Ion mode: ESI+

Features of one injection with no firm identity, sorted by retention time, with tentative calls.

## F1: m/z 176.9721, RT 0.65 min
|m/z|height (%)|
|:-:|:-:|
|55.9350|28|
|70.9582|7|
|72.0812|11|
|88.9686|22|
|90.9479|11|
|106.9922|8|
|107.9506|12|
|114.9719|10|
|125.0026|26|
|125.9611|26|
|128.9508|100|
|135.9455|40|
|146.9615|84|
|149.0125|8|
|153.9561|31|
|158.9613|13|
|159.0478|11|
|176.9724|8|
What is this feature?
Reads as inorganic or metal-containing ion.

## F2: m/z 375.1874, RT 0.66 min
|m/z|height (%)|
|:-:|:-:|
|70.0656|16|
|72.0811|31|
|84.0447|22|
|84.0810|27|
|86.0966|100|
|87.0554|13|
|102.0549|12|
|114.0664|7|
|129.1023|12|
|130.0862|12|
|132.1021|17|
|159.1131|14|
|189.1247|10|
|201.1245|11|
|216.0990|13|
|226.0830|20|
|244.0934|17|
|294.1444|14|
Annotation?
Tentatively Glu-Asn-Ile, CCC(C)C(NC(=O)C(CC(N)=O)NC(=O)C(N)CCC(=O)O)C(=O)O or a related isomer (C15H26N4O7, [M+H]+).
Annotated peaks: 70.0656 C4H8N+ | 72.0811 C4H10N+ | 84.0447 C4H6NO+ | 84.0810 C5H10N+ | 86.0966 C5H12N+ | 87.0554 C3H7N2O+ | 102.0549 C4H8NO2+ | 114.0664 C4H8N3O+ | 129.1023 C6H13N2O+ | 130.0862 C6H12NO2+ | 132.1021 C6H14NO2+ | 159.1131 C7H15N2O2+ | 226.0830 C9H12N3O4+ | 244.0934 C9H14N3O5+ | 294.1444 C14H20N3O4+ (CH7NO3 lost)

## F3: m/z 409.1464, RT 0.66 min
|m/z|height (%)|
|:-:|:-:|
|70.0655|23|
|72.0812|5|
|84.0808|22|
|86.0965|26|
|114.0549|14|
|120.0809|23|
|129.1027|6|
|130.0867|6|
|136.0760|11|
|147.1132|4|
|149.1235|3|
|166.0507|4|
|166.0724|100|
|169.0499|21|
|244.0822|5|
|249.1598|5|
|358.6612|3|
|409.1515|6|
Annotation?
Tentative formulas, best first: C16H21N6O7+ (score 0.32, explains 89%). Fragments with one fitting formula: 166.0724 C6H8N5O+, 136.0760 C8H10NO+, 130.0867 C6H12NO2+, 129.1027 C6H13N2O+, 120.0809 C8H10N+, 114.0549 C5H8NO2+, 86.0965 C5H12N+, 84.0808 C5H10N+, 72.0812 C4H10N+, 70.0655 C4H8N+.

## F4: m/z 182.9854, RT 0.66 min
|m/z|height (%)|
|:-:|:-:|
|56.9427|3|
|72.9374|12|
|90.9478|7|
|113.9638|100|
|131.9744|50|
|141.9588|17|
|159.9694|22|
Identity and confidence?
Reads as inorganic or metal-containing ion.

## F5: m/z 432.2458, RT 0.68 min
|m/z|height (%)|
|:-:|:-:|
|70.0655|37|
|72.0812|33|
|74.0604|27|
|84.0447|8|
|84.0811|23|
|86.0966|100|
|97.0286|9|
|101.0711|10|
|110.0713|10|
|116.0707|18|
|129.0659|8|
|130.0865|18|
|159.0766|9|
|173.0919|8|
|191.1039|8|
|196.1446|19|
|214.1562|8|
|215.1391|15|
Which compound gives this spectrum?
Likely formula C18H33N5O7 ([M+H]+, ion C18H34N5O7+). A better scan would help confirm this.
Annotated peaks: 70.0655 C4H8N+ | 72.0812 C4H10N+ | 74.0604 C3H8NO+ | 84.0447 C4H6NO+ | 84.0811 C5H10N+ | 86.0966 C5H12N+ | 97.0286 C5H5O2+ | 101.0711 C4H9N2O+ | 110.0713 C5H8N3+ | 116.0707 C5H10NO2+ | 129.0659 C5H9N2O2+ | 130.0865 C6H12NO2+ | 159.0766 C6H11N2O3+ | 173.0919 C7H13N2O3+ | 196.1446 C10H18N3O+ | 215.1391 C10H19N2O3+
Structure candidates for C18H33N5O7 [M+H]+, most likely first: CC(C)CC(NC(=O)C(N)CCC(N)=O)C(=O)NC(C)C(=O)NC(C(=O)O)C(C)O (in silico) (0.11) | CCC(C)C(NC(=O)C(N)CCC(N)=O)C(=O)NC(C)C(=O)NC(C(=O)O)C(C)O (in silico) (0.03) | something else (0.86)

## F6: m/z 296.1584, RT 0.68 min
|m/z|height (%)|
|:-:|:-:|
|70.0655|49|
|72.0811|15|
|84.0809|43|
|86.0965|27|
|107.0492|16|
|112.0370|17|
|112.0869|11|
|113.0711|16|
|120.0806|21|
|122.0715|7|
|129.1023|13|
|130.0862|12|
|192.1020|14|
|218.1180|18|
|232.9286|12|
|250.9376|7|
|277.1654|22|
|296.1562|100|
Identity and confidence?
Fragments with one fitting formula: 130.0862 C6H12NO2+, 129.1023 C6H13N2O+, 120.0806 C8H10N+, 113.0711 C5H9N2O+, 112.0869 C5H10N3+, 86.0965 C5H12N+, 84.0809 C5H10N+, 72.0811 C4H10N+, 70.0655 C4H8N+.

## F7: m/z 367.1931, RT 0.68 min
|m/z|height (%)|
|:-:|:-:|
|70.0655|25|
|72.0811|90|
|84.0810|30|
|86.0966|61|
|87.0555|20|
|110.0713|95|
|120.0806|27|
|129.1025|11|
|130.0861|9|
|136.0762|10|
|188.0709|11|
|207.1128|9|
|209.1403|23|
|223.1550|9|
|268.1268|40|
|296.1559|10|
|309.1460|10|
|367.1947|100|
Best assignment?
Likely formula C15H28N4O5 ([M+Na]+, ion C15H28N4NaO5+). This ion alone may not settle the call.
Annotated peaks: 70.0655 C4H8N+ | 72.0811 C4H10N+ | 84.0810 C5H10N+ | 86.0966 C5H12N+ | 87.0555 C3H7N2O+ | 110.0713 C5H8N3+ | 120.0806 C8H10N+ | 129.1025 C6H13N2O+ | 130.0861 C6H12NO2+ | 136.0762 C8H10NO+ | 188.0709 C11H10NO2+ | 207.1128 C11H15N2O2+ | 209.1403 C10H17N4O+ | 268.1268 C10H19N3NaO4+ (C5H9NO lost) | 367.1947 C15H28N4NaO5+ (precursor)

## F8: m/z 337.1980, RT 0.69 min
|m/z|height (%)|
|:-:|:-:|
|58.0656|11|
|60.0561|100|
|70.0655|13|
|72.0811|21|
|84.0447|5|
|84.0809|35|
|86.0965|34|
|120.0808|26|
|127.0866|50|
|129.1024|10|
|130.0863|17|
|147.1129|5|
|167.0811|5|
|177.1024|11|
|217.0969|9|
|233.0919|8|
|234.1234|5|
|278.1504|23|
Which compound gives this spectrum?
Tentative formulas, best first: C15H25N6O3+ (score 0.26, explains 100%). Fragments with one fitting formula: 147.1129 C6H15N2O2+, 130.0863 C6H12NO2+, 129.1024 C6H13N2O+, 127.0866 C6H11N2O+, 120.0808 C8H10N+, 86.0965 C5H12N+, 84.0809 C5H10N+, 72.0811 C4H10N+, 70.0655 C4H8N+, 58.0656 C3H8N+.

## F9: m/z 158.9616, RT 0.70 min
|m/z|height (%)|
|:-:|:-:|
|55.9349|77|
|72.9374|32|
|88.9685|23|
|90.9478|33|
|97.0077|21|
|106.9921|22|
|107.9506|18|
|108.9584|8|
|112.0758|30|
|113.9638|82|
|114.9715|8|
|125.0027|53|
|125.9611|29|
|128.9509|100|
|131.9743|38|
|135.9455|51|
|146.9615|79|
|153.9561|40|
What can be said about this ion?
Reads as inorganic or metal-containing ion.

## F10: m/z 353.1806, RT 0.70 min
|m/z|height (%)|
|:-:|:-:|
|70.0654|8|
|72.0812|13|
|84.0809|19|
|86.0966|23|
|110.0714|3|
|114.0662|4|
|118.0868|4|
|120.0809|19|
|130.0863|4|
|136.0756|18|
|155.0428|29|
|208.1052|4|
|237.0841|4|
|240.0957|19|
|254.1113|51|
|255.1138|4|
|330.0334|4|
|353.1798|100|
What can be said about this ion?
Likely formula C14H26N4O5 ([M+Na]+, ion C14H26N4NaO5+). This ion alone may not settle the call.
Annotated peaks: 70.0654 C4H8N+ | 72.0812 C4H10N+ | 84.0809 C5H10N+ | 86.0966 C5H12N+ | 110.0714 C5H8N3+ | 114.0662 C4H8N3O+ | 118.0868 C5H12NO2+ | 120.0809 C8H10N+ | 130.0863 C6H12NO2+ | 136.0756 C8H10NO+ | 155.0428 C4H8N2NaO3+ | 208.1052 C8H15N3NaO2+ | 237.0841 C9H14N2NaO4+ | 240.0957 C8H15N3NaO4+ | 254.1113 C9H17N3NaO4+ (C5H9NO lost) | 353.1798 C14H26N4NaO5+ (precursor)

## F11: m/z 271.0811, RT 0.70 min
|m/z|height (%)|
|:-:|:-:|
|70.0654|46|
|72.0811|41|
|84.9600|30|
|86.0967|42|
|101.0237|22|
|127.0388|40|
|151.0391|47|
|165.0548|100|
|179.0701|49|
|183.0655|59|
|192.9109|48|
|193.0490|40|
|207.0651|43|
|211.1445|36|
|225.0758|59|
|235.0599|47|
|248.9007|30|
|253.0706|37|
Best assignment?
Neutral losses: H2O to 253.0706, 2 H2O to 235.0599, CH2O2 to 225.0758, CH2O2 + H2O to 207.0651. Fragments with one fitting formula: 127.0388 C6H7O3+, 101.0237 C4H5O3+, 70.0654 C4H8N+.

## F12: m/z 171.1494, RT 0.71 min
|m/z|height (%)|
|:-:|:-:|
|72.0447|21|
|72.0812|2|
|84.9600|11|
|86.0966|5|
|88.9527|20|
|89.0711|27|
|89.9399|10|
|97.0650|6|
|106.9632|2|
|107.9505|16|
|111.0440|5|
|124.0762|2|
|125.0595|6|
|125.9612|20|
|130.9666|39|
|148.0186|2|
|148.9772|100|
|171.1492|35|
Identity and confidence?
Ion formula probably C9H19N2O+. Much of the strong signal is not assigned to this ion.

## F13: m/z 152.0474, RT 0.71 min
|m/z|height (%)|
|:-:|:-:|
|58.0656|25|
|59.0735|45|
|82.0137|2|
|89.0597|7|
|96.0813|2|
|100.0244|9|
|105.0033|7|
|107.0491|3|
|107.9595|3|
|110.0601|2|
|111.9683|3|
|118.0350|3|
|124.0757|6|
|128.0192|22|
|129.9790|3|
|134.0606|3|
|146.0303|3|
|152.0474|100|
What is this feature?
Fragments with one fitting formula: 107.0491 C7H7O+, 89.0597 C4H9O2+, 58.0656 C3H8N+.

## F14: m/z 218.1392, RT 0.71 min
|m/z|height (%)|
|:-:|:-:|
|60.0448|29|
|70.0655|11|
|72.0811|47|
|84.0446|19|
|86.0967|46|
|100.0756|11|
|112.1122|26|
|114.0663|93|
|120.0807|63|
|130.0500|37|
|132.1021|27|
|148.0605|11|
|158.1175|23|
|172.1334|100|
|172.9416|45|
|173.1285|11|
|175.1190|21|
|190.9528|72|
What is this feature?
Ion formula probably C10H20NO4+.
Annotated peaks: 60.0448 C2H6NO+ | 70.0655 C4H8N+ | 72.0811 C4H10N+ | 84.0446 C4H6NO+ | 86.0967 C5H12N+ | 100.0756 C5H10NO+ | 112.1122 C7H14N+ | 120.0807 C8H10N+ (C2H10O4 lost) | 130.0500 C5H8NO3+ (C5H12O lost) | 132.1021 C6H14NO2+ (C4H6O2 lost) | 148.0605 C5H10NO4+ (C5H10 lost) | 158.1175 C8H16NO2+ (C2H4O2 lost) | 172.1334 C9H18NO2+ (CH2O2 lost)

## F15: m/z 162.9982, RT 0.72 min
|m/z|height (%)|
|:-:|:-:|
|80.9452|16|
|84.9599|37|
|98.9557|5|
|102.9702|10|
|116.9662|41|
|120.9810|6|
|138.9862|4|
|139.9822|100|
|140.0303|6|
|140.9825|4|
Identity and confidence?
Reads as inorganic or metal-containing ion. A better scan would help confirm this.

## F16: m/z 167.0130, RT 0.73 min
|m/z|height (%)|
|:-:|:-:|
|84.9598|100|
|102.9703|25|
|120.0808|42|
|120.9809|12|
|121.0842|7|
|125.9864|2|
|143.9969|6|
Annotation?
Likely calcium adduct ion: CaC5H7N2O2+.

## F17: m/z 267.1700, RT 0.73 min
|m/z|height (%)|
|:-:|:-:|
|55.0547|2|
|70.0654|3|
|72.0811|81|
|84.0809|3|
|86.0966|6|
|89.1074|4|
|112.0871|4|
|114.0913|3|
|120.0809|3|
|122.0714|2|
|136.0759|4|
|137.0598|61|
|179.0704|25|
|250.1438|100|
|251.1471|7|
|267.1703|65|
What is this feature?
Likely COc1cc(CCC(=O)NCCCCN)ccc1O (C14H22N2O3, [M+H]+). Class: Phenols.
Annotated peaks: 72.0811 C4H10N+ (piece *CCCCN) | 86.0966 C5H12N+ | 89.1074 C4H13N2+ (piece *NCCCCN) | 136.0759 C8H10NO+ | 137.0598 C8H9O2+ (piece *Cc1ccc(O)c(OC)c1) | 179.0704 C10H11O3+ (piece *C(=O)CCc1ccc(O)c(OC)c1) | 250.1438 C14H20NO3+ (NH3 lost) | 267.1703 C14H23N2O3+ (precursor)
Structure candidates for C14H22N2O3 [M+H]+, most likely first: COc1cc(CCC(=O)NCCCCN)ccc1O (0.76) | something else (0.24)

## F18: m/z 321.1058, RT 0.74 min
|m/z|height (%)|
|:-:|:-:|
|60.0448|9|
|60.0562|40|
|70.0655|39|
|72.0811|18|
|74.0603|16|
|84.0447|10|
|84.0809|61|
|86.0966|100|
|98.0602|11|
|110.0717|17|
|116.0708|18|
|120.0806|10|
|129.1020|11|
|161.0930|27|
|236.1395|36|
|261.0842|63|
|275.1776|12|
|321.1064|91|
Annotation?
Ion formula probably C13H18N2NaO6+. This ion alone may not settle the call.
Annotated peaks: 60.0448 C2H6NO+ | 70.0655 C4H8N+ | 72.0811 C4H10N+ | 74.0603 C3H8NO+ | 84.0447 C4H6NO+ | 84.0809 C5H10N+ | 86.0966 C5H12N+ | 98.0602 C5H8NO+ | 116.0708 C5H10NO2+ | 120.0806 C8H10N+ | 129.1020 C6H13N2O+ | 261.0842 C11H14N2NaO4+ (C2H4O2 lost) | 321.1064 C13H18N2NaO6+ (precursor)

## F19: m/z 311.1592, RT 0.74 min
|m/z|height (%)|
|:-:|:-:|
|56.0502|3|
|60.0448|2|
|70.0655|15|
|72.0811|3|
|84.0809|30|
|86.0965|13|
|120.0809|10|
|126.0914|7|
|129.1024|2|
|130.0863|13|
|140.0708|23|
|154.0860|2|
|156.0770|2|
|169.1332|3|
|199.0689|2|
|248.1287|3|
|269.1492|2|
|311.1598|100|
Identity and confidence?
Ion formula probably C15H23N2O5+.
Annotated peaks: 56.0502 C3H6N+ | 60.0448 C2H6NO+ | 70.0655 C4H8N+ | 72.0811 C4H10N+ | 84.0809 C5H10N+ | 86.0965 C5H12N+ | 120.0809 C8H10N+ | 126.0914 C7H12NO+ | 129.1024 C6H13N2O+ | 130.0863 C6H12NO2+ | 140.0708 C7H10NO2+ | 154.0860 C8H12NO2+ | 169.1332 C9H17N2O+ | 248.1287 C14H18NO3+ (CH5NO2 lost) | 269.1492 C13H21N2O4+ (C2H2O lost) | 311.1598 C15H23N2O5+ (precursor)

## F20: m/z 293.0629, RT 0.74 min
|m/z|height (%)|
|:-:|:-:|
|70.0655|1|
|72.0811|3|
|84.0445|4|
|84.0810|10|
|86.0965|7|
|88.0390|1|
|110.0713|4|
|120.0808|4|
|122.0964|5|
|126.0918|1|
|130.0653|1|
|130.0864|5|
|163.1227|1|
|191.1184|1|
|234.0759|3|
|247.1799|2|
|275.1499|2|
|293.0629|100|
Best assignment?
Fragments with one fitting formula: 130.0864 C6H12NO2+, 130.0653 C9H8N+, 110.0713 C5H8N3+, 88.0390 C3H6NO2+, 86.0965 C5H12N+, 84.0810 C5H10N+, 84.0445 C4H6NO+, 72.0811 C4H10N+, 70.0655 C4H8N+.

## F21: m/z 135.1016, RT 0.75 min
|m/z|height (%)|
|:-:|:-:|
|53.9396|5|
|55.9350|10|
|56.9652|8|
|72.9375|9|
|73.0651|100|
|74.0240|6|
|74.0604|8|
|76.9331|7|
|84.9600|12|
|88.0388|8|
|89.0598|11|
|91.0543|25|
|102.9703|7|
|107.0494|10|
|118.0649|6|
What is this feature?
Likely 2-(2-Ethoxyethoxy)ethanol, CCOCCOCCO (C6H14O3, [M+H]+). Class: Organooxygen compounds.
Annotated peaks: 73.0651 C4H9O+ (piece *CCOCC) | 89.0598 C4H9O2+ (C2H6O lost)
Structure candidates for C6H14O3 [M+H]+, most likely first: 2-(2-Ethoxyethoxy)ethanol, CCOCCOCCO (0.78) | something else (0.22)

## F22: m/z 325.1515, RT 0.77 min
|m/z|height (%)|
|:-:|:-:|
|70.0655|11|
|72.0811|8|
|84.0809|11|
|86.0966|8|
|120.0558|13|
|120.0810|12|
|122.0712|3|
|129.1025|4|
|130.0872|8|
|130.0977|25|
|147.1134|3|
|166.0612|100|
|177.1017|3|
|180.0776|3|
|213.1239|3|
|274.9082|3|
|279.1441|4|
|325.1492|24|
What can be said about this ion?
Ion formula probably C14H21N4O5+. Class: Carboxylic acids and derivatives.
Annotated peaks: 70.0655 C4H8N+ | 72.0811 C4H10N+ | 84.0809 C5H10N+ | 86.0966 C5H12N+ | 120.0558 C6H6N3+ | 120.0810 C8H10N+ | 129.1025 C6H13N2O+ | 130.0872 C6H12NO2+ | 130.0977 C5H12N3O+ | 166.0612 C7H8N3O2+ | 279.1441 C13H19N4O3+ (CH2O2 lost) | 325.1492 C14H21N4O5+ (precursor)

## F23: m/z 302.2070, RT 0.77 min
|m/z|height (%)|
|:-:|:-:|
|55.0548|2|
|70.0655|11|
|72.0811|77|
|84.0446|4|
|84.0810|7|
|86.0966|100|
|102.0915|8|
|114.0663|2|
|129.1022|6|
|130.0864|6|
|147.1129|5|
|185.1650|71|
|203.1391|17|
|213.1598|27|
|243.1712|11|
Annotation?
Tentatively Ile-Val-Ala, CCC(C)C(N)C(=O)NC(C(=O)NC(C)C(=O)O)C(C)C or a related isomer (C14H27N3O4, [M+H]+).
Annotated peaks: 70.0655 C4H8N+ | 72.0811 C4H10N+ | 84.0446 C4H6NO+ | 84.0810 C5H10N+ | 86.0966 C5H12N+ | 102.0915 C5H12NO+ | 129.1022 C6H13N2O+ | 130.0864 C6H12NO2+ | 147.1129 C6H15N2O2+ | 185.1650 C10H21N2O+ | 203.1391 C9H19N2O3+ (C5H9NO lost) | 213.1598 C11H21N2O2+ (C3H7NO2 lost) | 243.1712 C12H23N2O3+ (C2H5NO lost)
Structure candidates for C14H27N3O4 [M+H]+, most likely first: Ile-Val-Ala, CCC(C)C(N)C(=O)NC(C(=O)NC(C)C(=O)O)C(C)C (0.24) | Val-Ile-Ala, CCC(C)C(NC(=O)C(N)C(C)C)C(=O)NC(C)C(=O)O (0.04) | Leu-Val-Ala, CC(C)CC(N)C(=O)NC(C(=O)NC(C)C(=O)O)C(C)C (0.03) | something else (0.69)

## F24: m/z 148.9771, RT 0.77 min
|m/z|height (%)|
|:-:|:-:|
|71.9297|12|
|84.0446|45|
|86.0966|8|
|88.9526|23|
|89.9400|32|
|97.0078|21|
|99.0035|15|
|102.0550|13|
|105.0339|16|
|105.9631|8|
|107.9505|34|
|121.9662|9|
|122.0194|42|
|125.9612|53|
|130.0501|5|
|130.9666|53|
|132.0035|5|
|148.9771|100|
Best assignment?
Likely iron adduct ion: FeC2H7NO3+.

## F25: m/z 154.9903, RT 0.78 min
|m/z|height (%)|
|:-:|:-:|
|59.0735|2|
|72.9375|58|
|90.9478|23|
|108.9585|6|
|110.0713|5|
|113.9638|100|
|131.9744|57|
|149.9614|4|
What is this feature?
Reads as inorganic or metal-containing ion.
